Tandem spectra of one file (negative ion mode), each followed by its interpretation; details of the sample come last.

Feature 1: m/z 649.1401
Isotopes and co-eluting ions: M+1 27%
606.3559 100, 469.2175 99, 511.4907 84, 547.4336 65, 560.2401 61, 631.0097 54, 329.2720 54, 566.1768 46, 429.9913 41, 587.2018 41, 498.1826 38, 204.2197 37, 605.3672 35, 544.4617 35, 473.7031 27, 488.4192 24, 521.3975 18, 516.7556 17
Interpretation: Tentative composition C29H29O17-. This scan alone may not settle the call. Some main peaks are unassigned, so the spectrum may be mixed. tR 47.4 min. CE 35.

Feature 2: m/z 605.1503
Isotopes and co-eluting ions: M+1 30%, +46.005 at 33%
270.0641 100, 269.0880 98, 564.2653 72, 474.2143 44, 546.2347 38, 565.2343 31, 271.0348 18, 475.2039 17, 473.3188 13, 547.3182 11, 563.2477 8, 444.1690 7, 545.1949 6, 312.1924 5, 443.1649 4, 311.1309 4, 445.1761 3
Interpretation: Composition C28H29O15-; not identified further. This scan alone may not settle the call. Some main peaks are unassigned, so the spectrum may be mixed. tR 47.9 min. CE 35.

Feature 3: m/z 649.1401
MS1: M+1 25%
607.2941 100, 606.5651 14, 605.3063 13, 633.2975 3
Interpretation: Tentative composition C29H29O17-. This scan alone may not settle the call. Some main peaks are unassigned, so the spectrum may be mixed. tR 48.5 min. CE 35.

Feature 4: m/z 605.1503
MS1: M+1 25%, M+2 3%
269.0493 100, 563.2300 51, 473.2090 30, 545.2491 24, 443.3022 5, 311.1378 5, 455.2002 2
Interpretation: Composition C28H29O15-; not identified further. This scan alone may not settle the call. Some main peaks are unassigned, so the spectrum may be mixed. tR 48.0 min. CE 35.

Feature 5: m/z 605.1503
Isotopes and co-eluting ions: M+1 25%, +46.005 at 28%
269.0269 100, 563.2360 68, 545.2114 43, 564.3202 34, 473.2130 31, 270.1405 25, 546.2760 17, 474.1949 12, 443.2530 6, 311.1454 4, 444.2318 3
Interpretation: Tentative composition C28H29O15-. This scan alone may not settle the call. Some main peaks are unassigned, so the spectrum may be mixed. tR 48.1 min. CE 35.

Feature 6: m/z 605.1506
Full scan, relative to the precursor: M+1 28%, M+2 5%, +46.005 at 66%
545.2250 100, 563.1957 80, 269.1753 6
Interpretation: Composition C28H29O15-; not identified further. This scan alone may not settle the call. Some main peaks are unassigned, so the spectrum may be mixed. tR 47.4 min. CE 35.

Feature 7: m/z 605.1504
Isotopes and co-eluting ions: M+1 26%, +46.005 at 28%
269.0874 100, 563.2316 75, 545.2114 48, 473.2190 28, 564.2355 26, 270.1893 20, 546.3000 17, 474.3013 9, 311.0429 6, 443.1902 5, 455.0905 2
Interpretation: Tentative composition C28H29O15-. This scan alone may not settle the call. Some main peaks are unassigned, so the spectrum may be mixed. tR 48.2 min. CE 35.

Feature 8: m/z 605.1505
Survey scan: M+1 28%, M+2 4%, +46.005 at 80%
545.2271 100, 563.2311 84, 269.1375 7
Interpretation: Composition C28H29O15-; not identified further. This scan alone may not settle the call. Some main peaks are unassigned, so the spectrum may be mixed. tR 47.5 min. CE 35.

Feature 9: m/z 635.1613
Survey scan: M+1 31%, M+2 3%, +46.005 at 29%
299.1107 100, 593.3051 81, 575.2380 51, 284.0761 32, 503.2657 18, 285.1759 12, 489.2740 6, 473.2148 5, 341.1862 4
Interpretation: Tentative composition C29H31O16-. This scan alone may not settle the call. Some main peaks are unassigned, so the spectrum may be mixed. tR 48.4 min. CE 35.

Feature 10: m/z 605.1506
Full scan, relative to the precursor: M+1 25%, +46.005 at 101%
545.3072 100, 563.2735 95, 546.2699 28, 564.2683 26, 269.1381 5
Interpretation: Composition C28H29O15-; not identified further. This scan alone may not settle the call. Some main peaks are unassigned, so the spectrum may be mixed. tR 47.5 min. CE 35.

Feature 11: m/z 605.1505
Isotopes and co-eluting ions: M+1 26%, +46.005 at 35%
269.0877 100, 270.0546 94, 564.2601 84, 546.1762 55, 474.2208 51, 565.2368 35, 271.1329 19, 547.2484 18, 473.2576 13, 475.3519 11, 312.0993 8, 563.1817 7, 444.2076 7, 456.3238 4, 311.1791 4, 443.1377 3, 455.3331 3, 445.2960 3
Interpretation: Composition C28H29O15-; not identified further. This scan alone may not settle the call. Some main peaks are unassigned, so the spectrum may be mixed. tR 47.8 min. CE 35.

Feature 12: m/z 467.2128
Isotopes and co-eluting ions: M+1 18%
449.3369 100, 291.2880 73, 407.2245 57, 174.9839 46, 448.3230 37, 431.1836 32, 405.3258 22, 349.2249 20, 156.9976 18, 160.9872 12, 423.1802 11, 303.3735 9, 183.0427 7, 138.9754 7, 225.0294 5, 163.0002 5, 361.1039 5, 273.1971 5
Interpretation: Tentative composition C20H35O12-. This scan alone may not settle the call. Some main peaks are unassigned, so the spectrum may be mixed. tR 47.5 min. CE 35.

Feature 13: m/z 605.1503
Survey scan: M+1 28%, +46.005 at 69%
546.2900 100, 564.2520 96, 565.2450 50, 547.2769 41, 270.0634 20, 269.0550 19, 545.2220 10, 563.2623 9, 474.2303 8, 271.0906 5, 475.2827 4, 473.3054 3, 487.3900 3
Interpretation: Composition C28H29O15-; not identified further. This scan alone may not settle the call. Some main peaks are unassigned, so the spectrum may be mixed. tR 47.8 min. CE 35.

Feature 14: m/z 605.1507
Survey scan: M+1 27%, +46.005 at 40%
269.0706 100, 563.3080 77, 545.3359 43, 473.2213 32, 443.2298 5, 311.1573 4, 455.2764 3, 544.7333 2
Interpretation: Composition C28H29O15-; not identified further. This scan alone may not settle the call. Some main peaks are unassigned, so the spectrum may be mixed. tR 48.6 min. CE 35.

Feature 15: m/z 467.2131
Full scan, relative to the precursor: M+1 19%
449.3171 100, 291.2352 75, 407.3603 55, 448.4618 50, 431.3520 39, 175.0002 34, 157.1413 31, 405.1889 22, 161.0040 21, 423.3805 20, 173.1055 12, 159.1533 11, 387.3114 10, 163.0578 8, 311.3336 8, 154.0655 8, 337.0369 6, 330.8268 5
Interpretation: Tentative composition C20H35O12-. This scan alone may not settle the call. Some main peaks are unassigned, so the spectrum may be mixed. tR 47.5 min. CE 35.

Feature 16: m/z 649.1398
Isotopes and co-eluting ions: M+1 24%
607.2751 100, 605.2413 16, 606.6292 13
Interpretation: Tentative composition C29H29O17-. This ion alone may not settle the call. Some main peaks are unassigned, so the spectrum may be mixed. tR 47.9 min. CE 35.

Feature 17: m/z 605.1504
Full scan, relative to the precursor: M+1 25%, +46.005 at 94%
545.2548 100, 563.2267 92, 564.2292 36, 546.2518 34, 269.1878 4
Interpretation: Composition C28H29O15-; not identified further. This scan alone may not settle the call. Some main peaks are unassigned, so the spectrum may be mixed. tR 47.6 min. CE 35.

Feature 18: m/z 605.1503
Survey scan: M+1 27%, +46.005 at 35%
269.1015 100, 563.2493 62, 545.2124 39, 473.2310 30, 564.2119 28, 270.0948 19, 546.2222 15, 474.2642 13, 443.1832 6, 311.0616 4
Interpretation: Tentative composition C28H29O15-. This scan alone may not settle the call. Some main peaks are unassigned, so the spectrum may be mixed. tR 48.1 min. CE 35.

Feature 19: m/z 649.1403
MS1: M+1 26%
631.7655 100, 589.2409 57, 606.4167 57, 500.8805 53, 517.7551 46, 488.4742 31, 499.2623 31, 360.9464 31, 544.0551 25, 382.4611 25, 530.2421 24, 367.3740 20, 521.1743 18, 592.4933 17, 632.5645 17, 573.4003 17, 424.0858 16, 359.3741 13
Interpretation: Tentative composition C29H29O17-. This scan alone may not settle the call. Some main peaks are unassigned, so the spectrum may be mixed. tR 47.4 min. CE 35.

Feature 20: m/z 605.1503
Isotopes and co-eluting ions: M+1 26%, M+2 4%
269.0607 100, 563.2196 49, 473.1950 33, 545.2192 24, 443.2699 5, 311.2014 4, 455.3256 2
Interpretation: Tentative composition C28H29O15-. Some main peaks are unassigned, so the spectrum may be mixed. tR 48.0 min. CE 35.

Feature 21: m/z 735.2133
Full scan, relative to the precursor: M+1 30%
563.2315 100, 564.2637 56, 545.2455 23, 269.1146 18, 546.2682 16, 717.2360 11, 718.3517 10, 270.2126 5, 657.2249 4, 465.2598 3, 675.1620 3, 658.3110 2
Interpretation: Formula candidates: C28H40N4O17P- (76% of fragment height). tR 47.5 min. CE 35.

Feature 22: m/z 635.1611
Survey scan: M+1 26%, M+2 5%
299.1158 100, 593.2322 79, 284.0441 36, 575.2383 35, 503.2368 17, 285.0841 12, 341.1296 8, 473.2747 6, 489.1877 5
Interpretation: Tentative composition C29H31O16-. This scan alone may not settle the call. Some main peaks are unassigned, so the spectrum may be mixed. tR 48.4 min. CE 35.

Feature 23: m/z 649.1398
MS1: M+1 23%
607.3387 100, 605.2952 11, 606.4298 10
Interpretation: Tentative composition C29H29O17-. This ion alone may not settle the call. Some main peaks are unassigned, so the spectrum may be mixed. tR 48.0 min. CE 35.

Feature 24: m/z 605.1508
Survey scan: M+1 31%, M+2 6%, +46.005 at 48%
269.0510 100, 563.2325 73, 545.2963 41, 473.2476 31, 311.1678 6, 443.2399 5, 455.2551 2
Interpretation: Composition C28H29O15-; not identified further. This scan alone may not settle the call. Some main peaks are unassigned, so the spectrum may be mixed. tR 48.6 min. CE 35.

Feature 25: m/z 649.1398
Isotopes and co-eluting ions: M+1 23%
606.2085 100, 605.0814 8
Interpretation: Tentative composition C29H29O17-. This ion alone may not settle the call. Some main peaks are unassigned, so the spectrum may be mixed. tR 48.0 min. CE 35.

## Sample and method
Listed for the study as a whole: Petroselinum crispum, blank sample
MS platform: LTQ-FT (Thermo Fisher Scientific)
Sample: treatment: cultivation shelf grown; organism: Petroselinum crispum; cultivar: Paramount
Data set: LC-MS analysis of parsley
Repository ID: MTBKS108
